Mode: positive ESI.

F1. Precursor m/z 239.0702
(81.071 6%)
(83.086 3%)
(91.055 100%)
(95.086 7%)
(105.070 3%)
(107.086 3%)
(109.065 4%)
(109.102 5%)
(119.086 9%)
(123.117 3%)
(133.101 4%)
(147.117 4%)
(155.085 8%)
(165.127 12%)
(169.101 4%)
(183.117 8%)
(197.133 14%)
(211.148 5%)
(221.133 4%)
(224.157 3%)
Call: [M+H-H2O]+ of C15H12O4; a weak lead is Monobenzyl phthalate, O=C(O)c1ccccc1C(=O)OCc1ccccc1 or something close to it. Retention 631 s.
Annotated peaks: m/z 91.055 C7H7+; m/z 155.085 C12H11+ (C3O3 lost)

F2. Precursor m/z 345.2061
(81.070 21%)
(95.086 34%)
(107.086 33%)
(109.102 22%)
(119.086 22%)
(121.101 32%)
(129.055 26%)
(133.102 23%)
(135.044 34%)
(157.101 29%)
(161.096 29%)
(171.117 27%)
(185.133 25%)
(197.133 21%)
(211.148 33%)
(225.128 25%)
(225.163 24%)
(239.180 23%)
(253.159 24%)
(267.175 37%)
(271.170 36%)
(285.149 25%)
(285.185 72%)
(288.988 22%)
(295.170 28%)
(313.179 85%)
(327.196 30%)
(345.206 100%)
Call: The ion is C21H29O4+. Retention 628 s.
Annotated peaks: m/z 81.070 C6H9+; m/z 95.086 C7H11+; m/z 107.086 C8H11+; m/z 109.102 C8H13+; m/z 119.086 C9H11+; m/z 121.101 C9H13+; m/z 129.055 C6H9O3+; m/z 133.102 C10H13+; m/z 135.044 C8H7O2+; m/z 157.101 C12H13+; m/z 161.096 C11H13O+; m/z 171.117 C13H15+; m/z 185.133 C14H17+; m/z 197.133 C15H17+; m/z 225.128 C16H17O+; m/z 239.180 C18H23+; m/z 253.159 C18H21O+ (C3H8O3 lost); m/z 267.175 C19H23O+ (C2H6O3 lost); m/z 271.170 C18H23O2+ (C3H6O2 lost); m/z 285.149 C18H21O3+ (C3H8O lost); m/z 285.185 C19H25O2+ (C2H4O2 lost); m/z 295.170 C20H23O2+ (CH6O2 lost); m/z 327.196 C21H27O3+ (H2O lost); m/z 345.206 C21H29O4+ precursor

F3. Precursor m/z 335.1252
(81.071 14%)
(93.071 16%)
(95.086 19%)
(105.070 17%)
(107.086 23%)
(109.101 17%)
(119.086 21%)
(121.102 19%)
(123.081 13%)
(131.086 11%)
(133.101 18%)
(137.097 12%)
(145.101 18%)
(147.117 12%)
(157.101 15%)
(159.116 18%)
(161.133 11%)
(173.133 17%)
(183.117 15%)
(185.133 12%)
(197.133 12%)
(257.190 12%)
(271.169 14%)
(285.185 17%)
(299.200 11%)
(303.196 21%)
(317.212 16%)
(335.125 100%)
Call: [M+Na]+ of C19H20O4; probably Benzyl butyl phthalate, CCCCOC(=O)c1ccccc1C(=O)OCc1ccccc1 or a near isomer. Class: Benzene and substituted derivatives. Another ion of the same compound would help confirm this. Retention 630 s.
Annotated peaks: m/z 81.071 C6H9+; m/z 93.071 C7H9+; m/z 95.086 C7H11+; m/z 105.070 C8H9+; m/z 107.086 C8H11+; m/z 109.101 C8H13+; m/z 119.086 C9H11+; m/z 121.102 C9H13+; m/z 123.081 C8H11O+; m/z 131.086 C10H11+; m/z 133.101 C10H13+; m/z 137.097 C9H13O+; m/z 145.101 C11H13+; m/z 147.117 C11H15+; m/z 157.101 C12H13+; m/z 161.133 C12H17+; m/z 173.133 C13H17+; m/z 183.117 C14H15+; m/z 185.133 C14H17+; m/z 197.133 C15H17+; m/z 335.125 C19H20NaO4+ precursor

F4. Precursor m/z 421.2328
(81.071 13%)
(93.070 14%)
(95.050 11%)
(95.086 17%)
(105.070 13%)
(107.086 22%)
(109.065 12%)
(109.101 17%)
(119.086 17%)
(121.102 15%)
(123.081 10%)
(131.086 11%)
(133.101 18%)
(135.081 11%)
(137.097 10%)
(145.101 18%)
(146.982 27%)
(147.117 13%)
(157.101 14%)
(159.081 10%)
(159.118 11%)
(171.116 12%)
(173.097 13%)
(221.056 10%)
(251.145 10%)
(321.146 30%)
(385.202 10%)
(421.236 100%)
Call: [M+Na]+ of C18H39O7P, probably Tri(butoxyethyl)phosphate, CCCCOCCOP(=O)(OCCOCCCC)OCCOCCCC. Class: Organic phosphoric acids and derivatives. A better scan would help confirm this. Retention 625 s.
Ranked candidates for C18H39O7P [M+Na]+: 0.72 Tri(butoxyethyl)phosphate, CCCCOCCOP(=O)(OCCOCCCC)OCCOCCCC; 0.06 tris[2-(2-methylpropoxy)ethyl] phosphate, CC(C)COCCOP(=O)(OCCOCC(C)C)OCCOCC(C)C; 0.22 other
Annotated peaks: m/z 81.071 C6H9+; m/z 93.070 C7H9+; m/z 95.050 C6H7O+; m/z 95.086 C7H11+; m/z 105.070 C8H9+; m/z 107.086 C8H11+; m/z 109.065 C7H9O+; m/z 109.101 C8H13+; m/z 119.086 C9H11+; m/z 121.102 C9H13+; m/z 123.081 C8H11O+; m/z 131.086 C10H11+; m/z 133.101 C10H13+; m/z 135.081 C9H11O+; m/z 137.097 C9H13O+; m/z 145.101 C11H13+; m/z 146.982 C2H5NaO4P+; m/z 147.117 C11H15+; m/z 157.101 C12H13+; m/z 159.081 C11H11O+; m/z 159.118 C12H15+; m/z 173.097 C12H13O+; m/z 221.056 C6H15NaO5P+; m/z 321.146 C12H27NaO6P+; m/z 421.236 C18H39NaO7P+ precursor

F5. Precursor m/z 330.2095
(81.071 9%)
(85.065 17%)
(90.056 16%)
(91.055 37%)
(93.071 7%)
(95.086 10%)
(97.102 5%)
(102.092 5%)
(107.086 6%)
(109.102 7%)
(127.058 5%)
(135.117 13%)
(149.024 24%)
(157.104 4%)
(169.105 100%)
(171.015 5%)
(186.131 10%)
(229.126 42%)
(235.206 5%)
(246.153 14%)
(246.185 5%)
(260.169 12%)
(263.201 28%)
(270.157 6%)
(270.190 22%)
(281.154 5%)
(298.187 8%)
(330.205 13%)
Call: Ion C17H32NO3S+, likely [M+H]+ of C17H31NO3S; structure open. Retention 632 s.
Annotated peaks: m/z 81.071 C6H9+; m/z 85.065 C5H9O+; m/z 90.056 C3H8NO2+; m/z 91.055 C7H7+; m/z 93.071 C7H9+; m/z 95.086 C7H11+; m/z 97.102 C7H13+; m/z 102.092 C5H12NO+; m/z 107.086 C8H11+; m/z 109.102 C8H13+; m/z 127.058 C7H11S+; m/z 135.117 C10H15+; m/z 169.105 C10H17S+; m/z 186.131 C10H20NS+; m/z 229.126 C12H21O2S+; m/z 235.206 C16H27O+ (CH5NO2S lost); m/z 246.153 C12H24NO2S+ (C5H8O lost); m/z 246.185 C16H24NO+ (CH8O2S lost); m/z 260.169 C13H26NO2S+ (C4H6O lost); m/z 263.201 C17H27O2+ (H5NOS lost); m/z 270.190 C15H28NOS+ (C2H4O2 lost)

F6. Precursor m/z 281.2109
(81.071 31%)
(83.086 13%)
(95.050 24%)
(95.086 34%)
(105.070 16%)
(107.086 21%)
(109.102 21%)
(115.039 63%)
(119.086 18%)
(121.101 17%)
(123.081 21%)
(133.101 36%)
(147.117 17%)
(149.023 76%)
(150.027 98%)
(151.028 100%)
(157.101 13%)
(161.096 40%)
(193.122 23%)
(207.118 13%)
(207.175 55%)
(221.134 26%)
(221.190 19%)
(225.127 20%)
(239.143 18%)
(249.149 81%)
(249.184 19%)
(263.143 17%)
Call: Tentative composition C17H29O3+. Retention 634 s.

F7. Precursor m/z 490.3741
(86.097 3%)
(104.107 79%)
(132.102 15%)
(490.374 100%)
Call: [M+H]+ of C26H51NO7; probably LDGCC 16:0, CCCCCCCCCCCCCCCC(=O)OCC(O)COC(OCC[N+](C)(C)C)C(=O)[O-] or a near isomer. Retention 618 s.
Ranked candidates for C26H51NO7 [M+H]+: 0.83 LDGCC 16:0, CCCCCCCCCCCCCCCC(=O)OCC(O)COC(OCC[N+](C)(C)C)C(=O)[O-]; 0.17 other
Annotated peaks: m/z 104.107 C5H14NO+; m/z 132.102 C6H14NO2+; m/z 490.374 C26H52NO7+ precursor

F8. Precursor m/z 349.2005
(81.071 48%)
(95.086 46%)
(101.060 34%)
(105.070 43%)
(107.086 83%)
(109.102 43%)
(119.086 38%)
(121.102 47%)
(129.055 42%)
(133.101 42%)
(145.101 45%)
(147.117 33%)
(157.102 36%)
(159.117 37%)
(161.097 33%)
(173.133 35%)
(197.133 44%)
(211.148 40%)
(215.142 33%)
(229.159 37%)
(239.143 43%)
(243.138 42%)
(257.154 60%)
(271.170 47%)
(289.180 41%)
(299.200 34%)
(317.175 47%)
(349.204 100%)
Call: Ion C20H29O5+, likely [M+H]+ of C20H28O5; structure open. Retention 616 s.
Annotated peaks: m/z 81.071 C6H9+; m/z 95.086 C7H11+; m/z 101.060 C5H9O2+; m/z 105.070 C8H9+; m/z 107.086 C8H11+; m/z 109.102 C8H13+; m/z 119.086 C9H11+; m/z 121.102 C9H13+; m/z 129.055 C6H9O3+; m/z 133.101 C10H13+; m/z 145.101 C11H13+; m/z 147.117 C11H15+; m/z 157.102 C12H13+; m/z 159.117 C12H15+; m/z 161.097 C11H13O+; m/z 173.133 C13H17+; m/z 197.133 C15H17+; m/z 211.148 C16H19+; m/z 229.159 C16H21O+; m/z 239.143 C17H19O+; m/z 243.138 C16H19O2+; m/z 257.154 C17H21O2+ (C3H8O3 lost); m/z 271.170 C18H23O2+ (C2H6O3 lost); m/z 289.180 C18H25O3+ (C2H4O2 lost); m/z 317.175 C19H25O4+ (CH4O lost); m/z 349.204 C20H29O5+ precursor

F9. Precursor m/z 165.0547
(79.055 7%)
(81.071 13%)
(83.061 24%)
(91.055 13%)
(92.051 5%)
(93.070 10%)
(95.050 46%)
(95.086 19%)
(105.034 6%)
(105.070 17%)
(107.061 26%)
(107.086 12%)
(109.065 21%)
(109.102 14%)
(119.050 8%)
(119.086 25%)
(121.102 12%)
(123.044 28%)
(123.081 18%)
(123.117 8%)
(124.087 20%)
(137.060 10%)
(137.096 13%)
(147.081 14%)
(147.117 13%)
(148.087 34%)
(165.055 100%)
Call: The ion is C9H9O3+. Retention 622 s.

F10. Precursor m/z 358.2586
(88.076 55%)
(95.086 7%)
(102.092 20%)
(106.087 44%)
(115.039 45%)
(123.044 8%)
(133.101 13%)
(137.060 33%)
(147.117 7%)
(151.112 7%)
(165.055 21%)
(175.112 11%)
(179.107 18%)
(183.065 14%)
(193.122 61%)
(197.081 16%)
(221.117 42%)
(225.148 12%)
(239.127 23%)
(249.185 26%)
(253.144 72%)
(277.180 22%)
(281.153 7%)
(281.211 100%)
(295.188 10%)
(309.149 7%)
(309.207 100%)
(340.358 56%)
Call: Tentative composition C19H36NO5+. Retention 634 s.
Annotated peaks: m/z 95.086 C7H11+; m/z 115.039 C5H7O3+; m/z 123.044 C7H7O2+; m/z 133.101 C10H13+; m/z 137.060 C8H9O2+; m/z 147.117 C11H15+; m/z 151.112 C10H15O+; m/z 165.055 C9H9O3+; m/z 175.112 C12H15O+; m/z 179.107 C11H15O2+; m/z 183.065 C9H11O4+; m/z 193.122 C12H17O2+; m/z 249.185 C16H25O2+; m/z 281.211 C17H29O3+ (C2H7NO2 lost); m/z 309.207 C18H29O4+ (CH7NO lost)

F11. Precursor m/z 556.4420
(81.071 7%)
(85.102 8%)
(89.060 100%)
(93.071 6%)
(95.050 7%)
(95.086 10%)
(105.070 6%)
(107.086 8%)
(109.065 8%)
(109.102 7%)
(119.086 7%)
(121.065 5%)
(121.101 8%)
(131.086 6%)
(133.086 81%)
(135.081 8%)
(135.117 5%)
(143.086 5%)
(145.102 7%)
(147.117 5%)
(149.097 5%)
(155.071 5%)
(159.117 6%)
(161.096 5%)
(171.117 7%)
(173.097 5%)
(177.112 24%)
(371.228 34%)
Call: [M+NH4]+ of C28H58O9; a weak lead is Octaethylene glycol monododecyl ether, CCCCCCCCCCCCOCCOCCOCCOCCOCCOCCOCCOCCO or something close to it. Class: Organooxygen compounds. Retention 635 s.
Ranked candidates for C28H58O9 [M+NH4]+: 0.68 Octaethylene glycol monododecyl ether, CCCCCCCCCCCCOCCOCCOCCOCCOCCOCCOCCOCCO; 0.32 other
Annotated peaks: m/z 81.071 C6H9+; m/z 85.102 C6H13+; m/z 89.060 C4H9O2+; m/z 93.071 C7H9+; m/z 95.050 C6H7O+; m/z 95.086 C7H11+; m/z 105.070 C8H9+; m/z 107.086 C8H11+; m/z 109.065 C7H9O+; m/z 109.102 C8H13+; m/z 119.086 C9H11+; m/z 121.065 C8H9O+; m/z 121.101 C9H13+; m/z 131.086 C10H11+; m/z 133.086 C6H13O3+; m/z 135.081 C9H11O+; m/z 135.117 C10H15+; m/z 143.086 C11H11+; m/z 145.102 C11H13+; m/z 147.117 C11H15+; m/z 149.097 C10H13O+; m/z 155.071 C8H11O3+; m/z 159.117 C12H15+; m/z 161.096 C11H13O+; m/z 171.117 C13H15+; m/z 173.097 C12H13O+; m/z 177.112 C8H17O4+; m/z 371.228 C16H35O9+

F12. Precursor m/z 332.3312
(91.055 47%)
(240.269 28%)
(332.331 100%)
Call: Benzyl-dimethyl-tetradecylammonium, CCCCCCCCCCCCCC[N+](C)(C)Cc1ccccc1 or a close isomer (C23H42N, [M]+). Class: Benzene and substituted derivatives. Retention 625 s.
Ranked candidates for C23H42N [M]+: 0.97 Benzyl-dimethyl-tetradecylammonium, CCCCCCCCCCCCCC[N+](C)(C)Cc1ccccc1; 0.03 other
Annotated peaks: m/z 91.055 C7H7+; m/z 240.269 C16H34N+ (C7H8 lost); m/z 332.331 C23H42N+ precursor

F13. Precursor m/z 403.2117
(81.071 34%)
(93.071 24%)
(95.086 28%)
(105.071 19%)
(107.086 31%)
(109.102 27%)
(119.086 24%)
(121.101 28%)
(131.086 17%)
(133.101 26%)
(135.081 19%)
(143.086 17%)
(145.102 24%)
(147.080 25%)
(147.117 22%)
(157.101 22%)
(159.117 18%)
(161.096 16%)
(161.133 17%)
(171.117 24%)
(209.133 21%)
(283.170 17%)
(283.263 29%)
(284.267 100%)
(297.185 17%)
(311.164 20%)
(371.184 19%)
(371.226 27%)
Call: Tentative composition C23H31O6+. Retention 626 s.
Annotated peaks: m/z 81.071 C6H9+; m/z 93.071 C7H9+; m/z 95.086 C7H11+; m/z 105.071 C8H9+; m/z 107.086 C8H11+; m/z 109.102 C8H13+; m/z 119.086 C9H11+; m/z 121.101 C9H13+; m/z 131.086 C10H11+; m/z 133.101 C10H13+; m/z 135.081 C9H11O+; m/z 143.086 C11H11+; m/z 145.102 C11H13+; m/z 147.080 C10H11O+; m/z 147.117 C11H15+; m/z 157.101 C12H13+; m/z 159.117 C12H15+; m/z 161.096 C11H13O+; m/z 161.133 C12H17+; m/z 171.117 C13H15+; m/z 209.133 C16H17+; m/z 283.170 C19H23O2+; m/z 297.185 C20H25O2+; m/z 311.164 C20H23O3+ (C3H8O3 lost)

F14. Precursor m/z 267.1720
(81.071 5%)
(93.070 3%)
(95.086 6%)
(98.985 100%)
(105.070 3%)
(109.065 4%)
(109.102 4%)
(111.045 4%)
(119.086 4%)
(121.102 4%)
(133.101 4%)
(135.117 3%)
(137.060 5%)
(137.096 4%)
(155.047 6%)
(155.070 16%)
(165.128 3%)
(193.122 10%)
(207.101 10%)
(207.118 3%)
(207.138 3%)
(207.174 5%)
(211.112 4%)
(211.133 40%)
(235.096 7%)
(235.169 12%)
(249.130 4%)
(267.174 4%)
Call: [M+H]+ of C12H27O4P, probably Tributyl phosphate, CCCCOP(=O)(OCCCC)OCCCC. Class: Organic phosphoric acids and derivatives. Retention 615 s.
Ranked candidates for C12H27O4P [M+H]+: 0.71 Tributyl phosphate, CCCCOP(=O)(OCCCC)OCCCC; 0.06 Triisobutyl phosphate, CC(C)COP(=O)(OCC(C)C)OCC(C)C; 0.03 tritert-butyl phosphate, CC(C)(C)OP(=O)(OC(C)(C)C)OC(C)(C)C; 0.20 other
Annotated peaks: m/z 81.071 C6H9+; m/z 95.086 C7H11+; m/z 98.985 H4O4P+; m/z 119.086 C9H11+; m/z 133.101 C10H13+; m/z 137.096 C9H13O+; m/z 155.047 C4H12O4P+; m/z 267.174 C12H28O4P+ precursor

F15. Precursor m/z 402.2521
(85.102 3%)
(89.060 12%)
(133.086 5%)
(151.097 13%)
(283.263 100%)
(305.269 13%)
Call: Tentative composition C17H40NO7S+. Much of the strong signal is not assigned to this ion. Retention 622 s.

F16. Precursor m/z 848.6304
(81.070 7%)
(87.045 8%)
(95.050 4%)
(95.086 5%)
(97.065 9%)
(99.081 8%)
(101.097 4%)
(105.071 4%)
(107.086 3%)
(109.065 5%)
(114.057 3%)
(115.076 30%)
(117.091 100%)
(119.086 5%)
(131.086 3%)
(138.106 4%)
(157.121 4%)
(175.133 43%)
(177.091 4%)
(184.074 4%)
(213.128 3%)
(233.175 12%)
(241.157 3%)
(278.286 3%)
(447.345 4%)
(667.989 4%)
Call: [M+NH4]+ of C42H86O15, probably CC(O)COC(C)COC(C)COC(C)COC(C)COC(C)COC(C)COC(C)COC(C)COC(C)COC(C)COC(C)COC(C)COC(C)CO. Class: Organooxygen compounds. Retention 619 s.
Ranked candidates for C42H86O15 [M+NH4]+: 0.77 CC(O)COC(C)COC(C)COC(C)COC(C)COC(C)COC(C)COC(C)COC(C)COC(C)COC(C)COC(C)COC(C)COC(C)CO; 0.23 other
Annotated peaks: m/z 81.070 C6H9+; m/z 87.045 C4H7O2+; m/z 95.086 C7H11+; m/z 97.065 C6H9O+; m/z 99.081 C6H11O+; m/z 101.097 C6H13O+; m/z 105.071 C8H9+; m/z 109.065 C7H9O+; m/z 115.076 C6H11O2+; m/z 117.091 C6H13O2+; m/z 119.086 C9H11+; m/z 175.133 C9H19O3+; m/z 233.175 C12H25O4+

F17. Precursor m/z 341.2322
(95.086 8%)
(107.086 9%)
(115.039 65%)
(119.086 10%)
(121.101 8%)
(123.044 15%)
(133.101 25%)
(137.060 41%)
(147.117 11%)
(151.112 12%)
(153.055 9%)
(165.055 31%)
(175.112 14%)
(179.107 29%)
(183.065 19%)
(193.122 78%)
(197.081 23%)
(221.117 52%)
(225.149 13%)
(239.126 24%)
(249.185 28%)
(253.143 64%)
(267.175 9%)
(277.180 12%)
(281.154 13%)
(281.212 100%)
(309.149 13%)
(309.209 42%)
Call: Ion C19H33O5+, likely [M+H]+ of C19H32O5; structure open. Retention 634 s.
Annotated peaks: m/z 95.086 C7H11+; m/z 107.086 C8H11+; m/z 115.039 C5H7O3+; m/z 119.086 C9H11+; m/z 121.101 C9H13+; m/z 123.044 C7H7O2+; m/z 133.101 C10H13+; m/z 137.060 C8H9O2+; m/z 147.117 C11H15+; m/z 151.112 C10H15O+; m/z 153.055 C8H9O3+; m/z 165.055 C9H9O3+; m/z 175.112 C12H15O+; m/z 179.107 C11H15O2+; m/z 183.065 C9H11O4+; m/z 193.122 C12H17O2+; m/z 197.081 C10H13O4+; m/z 225.149 C13H21O3+; m/z 249.185 C16H25O2+ (C3H8O3 lost); m/z 281.212 C17H29O3+ (C2H4O2 lost)

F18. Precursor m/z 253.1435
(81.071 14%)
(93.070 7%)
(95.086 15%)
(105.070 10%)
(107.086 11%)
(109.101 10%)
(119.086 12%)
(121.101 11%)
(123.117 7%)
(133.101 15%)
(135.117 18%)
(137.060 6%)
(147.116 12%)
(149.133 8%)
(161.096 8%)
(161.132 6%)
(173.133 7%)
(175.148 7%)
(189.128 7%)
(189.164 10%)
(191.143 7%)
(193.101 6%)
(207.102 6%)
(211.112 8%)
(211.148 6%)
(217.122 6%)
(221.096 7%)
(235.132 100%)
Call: Ion C14H21O4+, likely [M+H]+ of C14H20O4; structure open. Retention 620 s.

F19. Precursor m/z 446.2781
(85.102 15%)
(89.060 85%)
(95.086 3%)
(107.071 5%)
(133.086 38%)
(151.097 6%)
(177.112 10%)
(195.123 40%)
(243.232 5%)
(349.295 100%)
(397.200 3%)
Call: [M+NH4]+ of C19H40O8S; a weak lead is CCCCCCCCCCCOCCOCCOCCOCCOS(=O)(=O)O or something close to it. Retention 626 s.
Ranked candidates for C19H40O8S [M+NH4]+: 0.59 CCCCCCCCCCCOCCOCCOCCOCCOS(=O)(=O)O; 0.41 other
Annotated peaks: m/z 85.102 C6H13+; m/z 89.060 C4H9O2+; m/z 107.071 C4H11O3+; m/z 133.086 C6H13O3+; m/z 151.097 C6H15O4+; m/z 177.112 C8H17O4+; m/z 195.123 C8H19O5+; m/z 243.232 C15H31O2+; m/z 349.295 C19H41O5+ (H3NO3S lost)

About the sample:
Source given for the study: environmental samples
MS platform: Q Exactive
Preparation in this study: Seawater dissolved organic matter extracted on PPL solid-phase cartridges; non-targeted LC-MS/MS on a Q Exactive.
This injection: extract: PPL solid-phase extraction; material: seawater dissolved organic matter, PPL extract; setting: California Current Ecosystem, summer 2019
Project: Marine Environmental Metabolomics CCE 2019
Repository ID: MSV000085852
